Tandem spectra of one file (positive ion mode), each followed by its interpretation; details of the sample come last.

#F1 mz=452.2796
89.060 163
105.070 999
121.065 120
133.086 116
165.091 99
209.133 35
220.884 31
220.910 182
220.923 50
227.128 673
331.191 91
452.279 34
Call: Unknown. Elutes at 612 s.

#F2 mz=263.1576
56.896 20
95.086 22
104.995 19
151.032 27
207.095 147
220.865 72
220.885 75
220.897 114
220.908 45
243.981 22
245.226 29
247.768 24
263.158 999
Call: Tentative composition C15H23N2S+. The call may need more than this one scan. Elutes at 619 s.

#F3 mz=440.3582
55.053 49 C4H7+
57.071 90 C4H9+
71.086 145 C5H11+
85.102 137 C6H13+
89.060 999 C4H9O2+
119.987 55
130.087 60
133.086 553 C6H13O3+
137.883 58
168.951 44
177.112 145 C8H17O4+
239.149 57 C10H23O6+
245.975 57
283.175 570 C12H27O7+
423.330 294
Call: [M+NH4]+ of C22H46O7; a weak lead is CCCCCCCCCCOCCOCCOCCOCCOCCOCCO or something close to it. Class: Organooxygen compounds. Elutes at 600 s.
Possible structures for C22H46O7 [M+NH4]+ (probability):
  CCCCCCCCCCOCCOCCOCCOCCOCCOCCO, p=0.42
  CCCCCCCCC(C)OCCOCCOCCOCCOCCOCCO (in silico), p=0.05
  CCCCCC(CCC)COCCOCCOCCOCCOCCOCCO, p=0.05
  none of these, p=0.48

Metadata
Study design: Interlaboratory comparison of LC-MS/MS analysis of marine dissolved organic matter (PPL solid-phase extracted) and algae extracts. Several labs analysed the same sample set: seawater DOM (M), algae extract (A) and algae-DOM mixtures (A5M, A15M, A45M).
Sample metadata: method: laboratory 8; run type: blank
Study: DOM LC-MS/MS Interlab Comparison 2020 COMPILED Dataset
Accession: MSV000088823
